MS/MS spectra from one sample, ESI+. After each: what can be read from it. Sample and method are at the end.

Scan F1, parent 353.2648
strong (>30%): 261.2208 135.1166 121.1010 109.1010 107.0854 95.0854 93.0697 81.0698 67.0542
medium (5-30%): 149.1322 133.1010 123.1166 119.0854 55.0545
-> Fragments with one fitting formula: 149.1322 C11H17+, 135.1166 C10H15+, 133.1010 C10H13+, 123.1166 C9H15+, 121.1010 C9H13+, 119.0854 C9H11+, 109.1010 C8H13+, 107.0854 C8H11+, 95.0854 C7H11+, 93.0697 C7H9+, 81.0698 C6H9+, 67.0542 C5H7+, 55.0545 C4H7+. Tentative formulas, best first: C19H38NaO4+ (100% of fragment height). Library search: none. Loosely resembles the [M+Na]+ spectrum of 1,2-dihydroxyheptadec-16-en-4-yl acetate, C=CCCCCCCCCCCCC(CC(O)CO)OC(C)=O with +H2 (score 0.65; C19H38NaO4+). Retention time: 351 s.

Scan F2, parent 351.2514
strong (>30%): 333.2421 [C21H33O3+ loss of H2O] 331.6635 135.1167 [C10H15+] 121.1009 [C9H13+] 109.1010 [C8H13+] 107.0854 [C8H11+] 95.0854 [C7H11+] 93.0697 [C7H9+] 81.0698 [C6H9+] 67.0542 [C5H7+]
medium (5-30%): 259.2054 [C18H27O+ loss of C3H8O3] 133.1010 [C10H13+] 123.1167 [C9H15+] 119.0853 [C9H11+]
-> A weak lead: MG 18:3;O, C21H36O5, [M+H-H2O]+. (p = 0.62). Retention time: 348 s.

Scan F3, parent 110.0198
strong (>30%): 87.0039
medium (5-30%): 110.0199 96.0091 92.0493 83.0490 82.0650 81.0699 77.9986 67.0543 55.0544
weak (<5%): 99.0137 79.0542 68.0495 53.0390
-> Formula: undetermined. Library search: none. Retention time: 350 s.

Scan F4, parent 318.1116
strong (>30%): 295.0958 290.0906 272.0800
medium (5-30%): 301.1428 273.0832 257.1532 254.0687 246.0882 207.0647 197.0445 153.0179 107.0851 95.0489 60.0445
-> Fragments with one fitting formula: 107.0851 C8H11+, 95.0489 C6H7O+, 60.0445 C2H6NO+. Formula: undetermined. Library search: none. Retention time: 352 s.

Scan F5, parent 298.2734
strong (>30%): 280.2628 [C18H34NO+ loss of H2O]
medium (5-30%): 281.2663 257.1141 250.2523 [C17H32N+ loss of CH4O2] 135.0802 [C9H11O+ loss of C9H25NO] 109.1010 [C8H13+ loss of C10H23NO2] 107.0853 [C8H11+ loss of C10H25NO2] 95.0853 [C7H11+] 93.0698 [C7H9+] 83.0853 [C6H11+] 81.0698 [C6H9+] 69.0699 [C5H9+] 69.0334 [C4H5O+] 67.0542 [C5H7+]
-> Likely formula C18H35NO2 ([M+H]+, ion C18H36NO2+). (p = 0.84). Retention time: 350 s.

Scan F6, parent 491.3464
strong (>30%): 428.2784 [C26H38NO4+ loss of C2H9NO] 261.1844 [C17H25O2+] 168.1015 [C9H14NO2+] 161.1321 [C12H17+]
medium (5-30%): 450.2601 429.2821 410.2687 [C26H36NO3+ loss of C2H11NO2] 214.1070 [C10H16NO4+] 212.0914 [C10H14NO4+] 194.0808 [C10H12NO3+] 189.1270 [C13H17O+] 119.0853 [C9H11+] 105.0697 [C8H9+] 91.0540 [C7H7+]
-> Tentative composition C28H47N2O5+. (p = 0.77). Retention time: 349 s.

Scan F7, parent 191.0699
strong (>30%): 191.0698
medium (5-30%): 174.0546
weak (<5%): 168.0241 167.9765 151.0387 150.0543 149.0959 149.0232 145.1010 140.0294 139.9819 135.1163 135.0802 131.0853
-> The ion is C11H11O3+. May be an in-source fragment. Retention time: 352 s.

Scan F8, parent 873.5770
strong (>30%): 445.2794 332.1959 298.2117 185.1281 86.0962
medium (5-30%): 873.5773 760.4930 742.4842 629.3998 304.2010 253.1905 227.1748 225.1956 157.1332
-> Fragments with one fitting formula: 157.1332 C8H17N2O+, 86.0962 C5H12N+. Commonly read as 86.0962 (leucine or isoleucine immonium), though other structures fit. Formula: undetermined. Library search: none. Retention time: 352 s.

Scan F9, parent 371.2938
strong (>30%): 371.2935 [precursor] 353.2831 [C25H37O+ loss of H2O] 268.2629 161.1321 [C12H17+] 121.1009 [C9H13+] 109.1010 [C8H13+] 107.0853 [C8H11+] 95.0853 [C7H11+] 81.0697 [C6H9+]
medium (5-30%): 159.1165 [C12H15+] 149.1322 [C11H17+] 135.1166 [C10H15+] 123.1165 [C9H15+] 93.0697 [C7H9+]
-> The ion is C25H39O2+. (p = 1.00). Retention time: 349 s.

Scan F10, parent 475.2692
strong (>30%): 397.2368 [C25H33O4+ loss of C2H6O3] 335.2574 [C21H35O3+ loss of C6H4O4] 177.0886 123.1170 [C9H15+] 121.1010 [C9H13+] 119.0854 [C9H11+] 111.0803 [C7H11O+] 109.1010 [C8H13+] 109.0646 [C7H9O+] 107.0854 [C8H11+] 95.0854 [C7H11+] 93.0698 [C7H9+] 85.0647 [C5H9O+] 81.0698 [C6H9+]
-> Tentative composition C27H39O7+. This scan alone may not settle the call. (p = 0.78). Retention time: 349 s.

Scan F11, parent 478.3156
strong (>30%): 306.2785 [C20H36NO+ loss of C7H8O5] 264.1589 [C15H22NO3+] 189.1634 [C14H21+] 135.1166 [C10H15+]
medium (5-30%): 460.2678 442.2572 437.1930 195.1012 [C11H15O3+] 170.1172 [C9H16NO2+] 161.1322 [C12H17+] 133.1009 [C10H13+] 121.1010 [C9H13+] 119.0853 [C9H11+] 95.0853 [C7H11+]
-> Tentative composition C27H44NO6+. (p = 0.59). Retention time: 353 s.

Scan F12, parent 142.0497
strong (>30%): 142.0496 [precursor] 88.0229 79.0177 [C5H3O+ loss of CH5NO2]
medium (5-30%): 125.0232 [C6H5O3+ loss of NH3] 124.0391 [C6H6NO2+ loss of H2O] 115.0388 [C5H7O3+ loss of HCN] 111.0388 102.0337 100.0391 [C4H6NO2+ loss of C2H2O] 97.0646 97.0282 [C5H5O2+ loss of CH3NO] 84.0805 70.0124 56.9650
-> Tentative composition C6H8NO3+. (p = 0.56). Retention time: 351 s.

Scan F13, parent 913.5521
strong (>30%): 468.2707 [C26H39NNaO5+] 450.2602 [C26H37NNaO4+]
medium (5-30%): 469.2738 451.2636 218.0783 [C10H13NNaO3+]
weak (<5%): 234.0731
-> Tentative composition C52H78N2NaO10+. (p = 0.83). Retention time: 350 s.

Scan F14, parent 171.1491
strong (>30%): 171.1488 [precursor] 89.0708 [C3H9N2O+ loss of C6H10] 72.0443 [C3H6NO+ loss of C6H13N]
medium (5-30%): 153.0906 148.9767 143.0853 130.0497 125.0596 111.0439 109.1009 [C8H13+ loss of CH6N2O] 84.0443 [C4H6NO+ loss of C5H13N] 83.0854 [C6H11+ loss of C3H8N2O] 81.0697 [C6H9+ loss of C3H10N2O] 57.0701 [C4H9+ loss of C5H10N2O]
-> Likely formula C9H18N2O ([M+H]+, ion C9H19N2O+). This scan alone may not settle the call. (p = 0.81). Retention time: 351 s.

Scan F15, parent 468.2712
strong (>30%): 450.2603 [C26H37NNaO4+ loss of H2O]
medium (5-30%): 468.2709 [precursor] 451.2637 235.1323 [C14H19O3+] 218.0783 [C10H13NNaO3+]
weak (<5%): 234.0733 [C10H13NNaO4+]
-> Likely formula C26H39NO5 ([M+Na]+, ion C26H39NNaO5+). (p = 0.88). Retention time: 348 s.

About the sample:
Organism or sample type: Alternaria
MS platform: Q Exactive
Method: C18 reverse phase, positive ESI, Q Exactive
Extract: ethyl acetate
Time: 3 weeks
Material: fungal culture extract
Dataset: Chemical and Genetic Fungal Diversity
Keywords: LCMS, ALTERNARIA
